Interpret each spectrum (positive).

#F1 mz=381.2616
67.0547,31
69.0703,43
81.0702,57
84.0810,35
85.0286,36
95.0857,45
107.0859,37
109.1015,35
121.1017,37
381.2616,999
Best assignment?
Small ions: 121.1017 C9H13+, 109.1015 C8H13+, 107.0859 C8H11+, 95.0857 C7H11+, 85.0286 C4H5O2+, 84.0810 C5H10N+, 81.0702 C6H9+, 69.0703 C5H9+, 67.0547 C5H7+. Commonly read as 84.0810 (lysine or pipecolate immonium), though other structures fit. No formula scored well. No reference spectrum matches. tR 5.0 min.

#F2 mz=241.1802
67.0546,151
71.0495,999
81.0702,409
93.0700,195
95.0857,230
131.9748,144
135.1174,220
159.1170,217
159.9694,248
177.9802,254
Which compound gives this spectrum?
Likely formula C14H24O3 ([M+H]+, ion C14H25O3+). Estimated probability 0.84. tR 5.0 min.
Annotated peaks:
- 159.1170: C12H15+ (loss of C2H10O3)
- 135.1174: C10H15+
- 95.0857: C7H11+
- 93.0700: C7H9+
- 81.0702: C6H9+
- 71.0495: C4H7O+
- 67.0546: C5H7+
Structure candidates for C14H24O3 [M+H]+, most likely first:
- methyl 12-methoxydodeca-9,11-dienoate, COC=CC=CCCCCCCCC(=O)OC: 21%
- none of these: 79%

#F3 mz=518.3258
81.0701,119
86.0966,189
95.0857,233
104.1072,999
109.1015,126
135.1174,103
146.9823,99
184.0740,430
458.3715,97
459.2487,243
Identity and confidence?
Small ions: 135.1174 C10H15+, 109.1015 C8H13+, 104.1072 C5H14NO+, 95.0857 C7H11+, 86.0966 C5H12N+, 81.0701 C6H9+. Commonly read as 104.1072 (choline), though other structures fit. No formula scored well. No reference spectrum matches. tR 5.2 min.

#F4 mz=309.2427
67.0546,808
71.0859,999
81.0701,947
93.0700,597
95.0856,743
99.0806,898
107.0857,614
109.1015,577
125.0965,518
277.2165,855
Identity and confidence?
Tentatively the lipid FA 18:3;O methyl ester (C19H32O3, [M+H]+). Estimated probability 0.63. tR 5.2 min.
Annotated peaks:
- 277.2165: C18H29O2+ (loss of CH4O)
- 125.0965: C8H13O+
- 109.1015: C8H13+
- 107.0857: C8H11+
- 99.0806: C6H11O+
- 95.0856: C7H11+
- 93.0700: C7H9+
- 81.0701: C6H9+
- 71.0859: C5H11+
- 67.0546: C5H7+

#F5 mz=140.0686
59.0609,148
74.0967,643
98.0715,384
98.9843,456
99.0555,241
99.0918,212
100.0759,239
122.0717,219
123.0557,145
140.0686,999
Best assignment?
Best ion formula, uncertain: C5H11NNaO2+. The call may need more than this one scan. tR 5.3 min.

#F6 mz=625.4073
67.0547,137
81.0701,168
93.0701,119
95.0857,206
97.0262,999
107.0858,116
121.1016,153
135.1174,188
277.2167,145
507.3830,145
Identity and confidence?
Likely formula C36H58O7 ([M+Na]+, ion C36H58NaO7+). Estimated probability 0.75. tR 5.3 min.
Annotated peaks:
- 277.2167: C18H29O2+
- 135.1174: C10H15+
- 121.1016: C9H13+
- 107.0858: C8H11+
- 97.0262: C3H6NaO2+
- 95.0857: C7H11+
- 93.0701: C7H9+
- 81.0701: C6H9+
- 67.0547: C5H7+

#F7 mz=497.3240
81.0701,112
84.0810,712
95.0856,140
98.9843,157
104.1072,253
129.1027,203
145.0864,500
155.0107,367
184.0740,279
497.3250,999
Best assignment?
Small ions: 145.0864 C7H13O3+, 129.1027 C6H13N2O+, 104.1072 C5H14NO+, 95.0856 C7H11+, 84.0810 C5H10N+, 81.0701 C6H9+. Commonly read as 104.1072 (choline), 84.0810 (lysine or pipecolate immonium), though other structures fit. No formula scored well. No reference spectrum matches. tR 5.3 min.

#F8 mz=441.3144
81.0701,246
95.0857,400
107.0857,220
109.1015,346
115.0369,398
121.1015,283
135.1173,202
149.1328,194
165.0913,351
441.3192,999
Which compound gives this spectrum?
Small ions: 149.1328 C11H17+, 135.1173 C10H15+, 121.1015 C9H13+, 109.1015 C8H13+, 107.0857 C8H11+, 95.0857 C7H11+, 81.0701 C6H9+. No formula scored well. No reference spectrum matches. tR 5.3 min.

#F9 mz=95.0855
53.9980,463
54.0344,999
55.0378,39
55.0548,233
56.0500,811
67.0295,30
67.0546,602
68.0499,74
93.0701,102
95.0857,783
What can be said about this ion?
The ion is C7H11+. May be an in-source fragment. tR 5.3 min.

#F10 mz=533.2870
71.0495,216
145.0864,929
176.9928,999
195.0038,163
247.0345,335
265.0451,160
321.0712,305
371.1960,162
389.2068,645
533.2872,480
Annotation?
Best ion formula, uncertain: C24H47NaO9P+. tR 5.5 min.
Annotated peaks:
- 533.2872: C24H47NaO9P+ (precursor)
- 389.2068: C17H35NaO6P+
- 371.1960: C17H33NaO5P+
- 321.0712: C10H19NaO8P+
- 265.0451: C7H15NaO7P+
- 247.0345: C7H13NaO6P+
- 195.0038: C3H9NaO6P+
- 176.9928: C3H7NaO5P+
- 145.0864: C7H13O3+
- 71.0495: C4H7O+

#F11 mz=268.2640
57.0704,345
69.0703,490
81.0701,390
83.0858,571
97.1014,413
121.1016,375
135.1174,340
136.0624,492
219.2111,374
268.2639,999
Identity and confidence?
Best ion formula, uncertain: C17H34NO+. Estimated probability 0.82. tR 5.5 min.
Annotated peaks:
- 268.2639: C17H34NO+ (precursor)
- 219.2111: C16H27+ (loss of CH7NO)
- 135.1174: C10H15+
- 121.1016: C9H13+
- 97.1014: C7H13+
- 83.0858: C6H11+
- 81.0701: C6H9+
- 69.0703: C5H9+
- 57.0704: C4H9+

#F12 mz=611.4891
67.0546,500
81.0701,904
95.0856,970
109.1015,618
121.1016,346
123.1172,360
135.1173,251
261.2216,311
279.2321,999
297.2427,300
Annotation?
Best ion formula, uncertain: C36H67O7+. Estimated probability 0.77. tR 5.5 min.
Annotated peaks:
- 297.2427: C18H33O3+
- 279.2321: C18H31O2+
- 261.2216: C18H29O+
- 135.1173: C10H15+
- 123.1172: C9H15+
- 121.1016: C9H13+
- 109.1015: C8H13+
- 95.0856: C7H11+
- 81.0701: C6H9+
- 67.0546: C5H7+
Structure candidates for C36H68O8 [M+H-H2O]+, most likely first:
- CCCCCC=CCC(O)C(O)CCCCCCCC(=O)OC(CCCCCCCC(=O)O)C(O)CCCCCCCCO (in silico): 7%
- CCCCCC=CCC(O)C(O)CCCCCCCC(=O)OC(CCCCCCCC(=O)O)C(O)CC(O)CCCCCC (in silico): 6%
- none of these: 87%

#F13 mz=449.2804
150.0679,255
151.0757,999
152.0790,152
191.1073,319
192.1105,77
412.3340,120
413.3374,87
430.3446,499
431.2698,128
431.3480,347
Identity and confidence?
Best ion formula, uncertain: C28H37N2O3+. This scan alone may not settle the call. Estimated probability 0.76. tR 5.6 min.
Annotated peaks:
- 431.2698: C28H35N2O2+ (loss of H2O)
- 191.1073: C12H15O2+
- 151.0757: C9H11O2+
- 150.0679: C9H10O2+•

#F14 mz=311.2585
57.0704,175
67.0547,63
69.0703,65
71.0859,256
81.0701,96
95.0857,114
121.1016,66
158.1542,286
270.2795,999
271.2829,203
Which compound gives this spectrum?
The ion is C19H35O3+. Some main peaks are unassigned, so the spectrum may be mixed. tR 5.6 min.

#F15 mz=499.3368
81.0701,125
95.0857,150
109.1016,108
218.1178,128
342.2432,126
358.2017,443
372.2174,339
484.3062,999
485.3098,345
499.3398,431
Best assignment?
Small ions: 109.1016 C8H13+, 95.0857 C7H11+, 81.0701 C6H9+. No formula scored well. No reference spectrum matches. tR 5.7 min.

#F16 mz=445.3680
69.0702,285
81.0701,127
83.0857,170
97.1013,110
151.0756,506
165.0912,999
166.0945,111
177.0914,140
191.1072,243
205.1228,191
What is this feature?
The ion is C29H49O3+. Class: Prenol lipids. This scan alone may not settle the call. Estimated probability 0.97. tR 5.7 min.
Annotated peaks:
- 205.1228: C13H17O2+
- 191.1072: C12H15O2+
- 177.0914: C11H13O2+
- 165.0912: C10H13O2+
- 151.0756: C9H11O2+
- 97.1013: C7H13+
- 83.0857: C6H11+
- 81.0701: C6H9+
- 69.0702: C5H9+
Structure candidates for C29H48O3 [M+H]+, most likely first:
- Cc1c(C)c2c(c(C)c1O)CC(=O)C(C)(CCCC(C)CCCC(C)CCCC(C)C)O2: 8%
- Cc1c(C)c2c(c(C)c1O)CCC(C)(CCCC(C)CCCC(C)CCCC1(C)CO1)O2 (in silico): 6%
- Cc1c(C)c2c(c(C)c1O)CCC(C)(CCCC(C)CCCC(C)CCC1OC1(C)C)O2 (in silico): 3%
- none of these: 83%

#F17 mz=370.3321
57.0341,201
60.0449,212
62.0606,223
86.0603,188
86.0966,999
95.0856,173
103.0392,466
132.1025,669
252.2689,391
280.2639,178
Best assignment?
Likely Leu-C16:0, CCCCCCCCCCCCCCCC(=O)NC(CC(C)C)C(=O)O or a close isomer (C22H43NO3, [M+H]+). Class: Carboxylic acids and derivatives. Estimated probability 0.77. tR 5.7 min.
Annotated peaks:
- 280.2639: C18H34NO+ (loss of C4H10O2)
- 252.2689: C17H34N+
- 132.1025: C6H14NO2+
- 103.0392: C4H7O3+
- 95.0856: C7H11+
- 86.0966: C5H12N+
- 86.0603: C4H8NO+
- 62.0606: C2H8NO+
- 60.0449: C2H6NO+
- 57.0341: C3H5O+
Structure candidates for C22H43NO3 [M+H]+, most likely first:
- Leu-C16:0, CCCCCCCCCCCCCCCC(=O)NC(CC(C)C)C(=O)O: 39%
- N-Palmitoyl isoleucine, CCCCCCCCCCCCCCCC(=O)NC(C(=O)O)C(C)CC: 9%
- none of these: 52%

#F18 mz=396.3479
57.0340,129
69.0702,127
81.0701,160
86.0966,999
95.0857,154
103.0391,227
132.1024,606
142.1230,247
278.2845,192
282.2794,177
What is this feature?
Tentatively the lipid FA 18:1 amide of leucine (C24H45NO3, [M+H]+). This scan alone may not settle the call. Estimated probability 0.67. tR 5.8 min.
Annotated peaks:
- 282.2794: C18H36NO+
- 278.2845: C19H36N+
- 142.1230: C8H16NO+
- 132.1024: C6H14NO2+
- 103.0391: C4H7O3+
- 95.0857: C7H11+
- 86.0966: C5H12N+
- 81.0701: C6H9+
- 69.0702: C5H9+
- 57.0340: C3H5O+

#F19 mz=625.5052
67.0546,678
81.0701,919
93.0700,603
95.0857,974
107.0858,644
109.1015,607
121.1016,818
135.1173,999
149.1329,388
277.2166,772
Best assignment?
Formula candidates: C37H69O7+ 0.85. If right, neutral C37H68O7, [M+H]+. Under C37H69O7+: main product ions: 277.2166 C18H29O2+, 149.1329 C11H17+, 135.1173 C10H15+, 121.1016 C9H13+, 109.1015 C8H13+, 107.0858 C8H11+, 95.0857 C7H11+, 93.0700 C7H9+, 81.0701 C6H9+, 67.0546 C5H7+. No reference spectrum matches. tR 5.8 min.

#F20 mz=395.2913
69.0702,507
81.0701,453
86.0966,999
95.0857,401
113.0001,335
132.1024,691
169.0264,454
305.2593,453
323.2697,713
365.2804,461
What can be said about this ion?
Best ion formula, uncertain: C22H39N2O4+. Estimated probability 0.69. tR 5.8 min.
Annotated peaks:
- 365.2804: C21H37N2O3+ (loss of CH2O)
- 323.2697: C19H35N2O2+ (loss of C3H4O2)
- 305.2593: C19H33N2O+ (loss of C3H6O3)
- 132.1024: C6H14NO2+
- 95.0857: C7H11+
- 86.0966: C5H12N+
- 81.0701: C6H9+
- 69.0702: C5H9+

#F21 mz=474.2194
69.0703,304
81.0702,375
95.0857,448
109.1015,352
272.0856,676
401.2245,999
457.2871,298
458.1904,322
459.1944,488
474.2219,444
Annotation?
Small ions: 109.1015 C8H13+, 95.0857 C7H11+, 81.0702 C6H9+, 69.0703 C5H9+. No formula scored well. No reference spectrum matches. tR 5.8 min.

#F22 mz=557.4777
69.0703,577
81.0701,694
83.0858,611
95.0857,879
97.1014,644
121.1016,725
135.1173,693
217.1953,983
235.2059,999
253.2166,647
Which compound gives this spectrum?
Formula candidates: C33H65O6+ 0.89. If right, neutral C33H64O6, [M+H]+. Under C33H65O6+: assigned ions: 253.2166 C16H29O2+, 235.2059 C16H27O+, 217.1953 C16H25+, 135.1173 C10H15+, 121.1016 C9H13+, 97.1014 C7H13+, 95.0857 C7H11+, 83.0858 C6H11+, 81.0701 C6H9+, 69.0703 C5H9+. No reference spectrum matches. tR 5.9 min.

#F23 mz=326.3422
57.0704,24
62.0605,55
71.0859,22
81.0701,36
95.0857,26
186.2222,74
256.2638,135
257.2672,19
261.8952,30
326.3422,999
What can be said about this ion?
Likely formula C21H43NO ([M+H]+, ion C21H44NO+). Estimated probability 0.82. tR 6.0 min.
Annotated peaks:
- 326.3422: C21H44NO+ (precursor)
- 256.2638: C16H34NO+ (loss of C5H10)
- 186.2222: C12H28N+
- 95.0857: C7H11+
- 81.0701: C6H9+
- 71.0859: C5H11+
- 62.0605: C2H8NO+
- 57.0704: C4H9+

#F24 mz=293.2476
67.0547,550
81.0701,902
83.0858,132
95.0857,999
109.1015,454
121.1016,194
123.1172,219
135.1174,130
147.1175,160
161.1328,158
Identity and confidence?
Tentatively the lipid FA 18:3 methyl ester (C19H32O2, [M+H]+). Estimated probability 0.83. tR 6.1 min.
Annotated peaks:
- 161.1328: C12H17+
- 147.1175: C11H15+
- 135.1174: C10H15+
- 123.1172: C9H15+
- 121.1016: C9H13+
- 109.1015: C8H13+
- 95.0857: C7H11+
- 83.0858: C6H11+
- 81.0701: C6H9+
- 67.0547: C5H7+

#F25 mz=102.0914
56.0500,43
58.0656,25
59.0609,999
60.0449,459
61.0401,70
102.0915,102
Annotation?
The ion is C5H12NO+. Some main peaks are unassigned, so the spectrum may be mixed. tR 6.2 min.

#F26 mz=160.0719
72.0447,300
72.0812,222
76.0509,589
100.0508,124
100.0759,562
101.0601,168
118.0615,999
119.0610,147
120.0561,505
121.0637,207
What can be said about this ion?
Likely formula C5H9N3O3 ([M+H]+, ion C5H10N3O3+). Estimated probability 0.73. tR 6.4 min.
Annotated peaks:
- 118.0615: C3H8N3O2+ (loss of C2H2O)
- 100.0508: C3H6N3O+ (loss of C2H4O2)
- 72.0812: C4H10N+ (loss of CN2O3)
- 72.0447: C3H6NO+ (loss of C2H4N2O2)

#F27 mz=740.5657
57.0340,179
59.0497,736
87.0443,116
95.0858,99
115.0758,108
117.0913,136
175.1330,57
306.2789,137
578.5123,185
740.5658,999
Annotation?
Likely the lipid HexCer 34:0;O3 (C40H79NO9, [M+Na]+). Another ion of the same compound would help confirm this. Estimated probability 0.85. tR 6.5 min.
Annotated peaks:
- 740.5658: C40H79NNaO9+ (precursor)
- 578.5123: C34H69NNaO4+
- 306.2789: C20H36NO+
- 175.1330: C9H19O3+
- 117.0913: C6H13O2+
- 115.0758: C6H11O2+
- 95.0858: C7H11+
- 87.0443: C4H7O2+
- 59.0497: C3H7O+
- 57.0340: C3H5O+

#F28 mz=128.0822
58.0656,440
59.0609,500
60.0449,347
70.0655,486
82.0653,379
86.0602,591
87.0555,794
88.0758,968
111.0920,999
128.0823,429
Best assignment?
The ion is C5H10N3O+. Estimated probability 0.92. tR 6.6 min.
Annotated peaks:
- 128.0823: C5H10N3O+ (precursor)
- 88.0758: C4H10NO+ (loss of CN2)
- 87.0555: C3H7N2O+ (loss of C2H3N)
- 86.0602: C4H8NO+ (loss of CH2N2)
- 70.0655: C4H8N+ (loss of CH2N2O)
- 60.0449: C2H6NO+ (loss of C3H4N2)
- 59.0609: C2H7N2+ (loss of C3H3NO)
- 58.0656: C3H8N+ (loss of C2H2N2O)

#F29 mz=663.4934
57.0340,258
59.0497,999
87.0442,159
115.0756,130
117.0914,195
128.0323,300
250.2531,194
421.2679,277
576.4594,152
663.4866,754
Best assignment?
Small ions: 117.0914 C6H13O2+, 115.0756 C6H11O2+, 87.0442 C4H7O2+, 59.0497 C3H7O+, 57.0340 C3H5O+. Formula candidates: C36H68N2NaO7+ 0.24. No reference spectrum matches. tR 6.7 min.

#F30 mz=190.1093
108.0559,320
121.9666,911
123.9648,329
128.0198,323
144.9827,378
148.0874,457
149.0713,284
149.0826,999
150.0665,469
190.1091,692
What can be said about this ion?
Best ion formula, uncertain: C9H12N5+. Estimated probability 0.59. tR 6.9 min.
Annotated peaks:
- 190.1091: C9H12N5+ (precursor)
- 149.0826: C7H9N4+ (loss of C2H3N)
- 148.0874: C8H10N3+ (loss of CH2N2)
- 108.0559: C5H6N3+ (loss of C4H6N2)

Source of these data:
Source: Mus musculus
Instrument: Q-Exactive
Preparation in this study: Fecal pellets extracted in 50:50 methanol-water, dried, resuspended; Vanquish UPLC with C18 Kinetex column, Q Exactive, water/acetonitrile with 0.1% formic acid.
Material: feces
Dataset: assorted dataset
Keywords: hypoxia atherosclerosis sleep apnea
Accession: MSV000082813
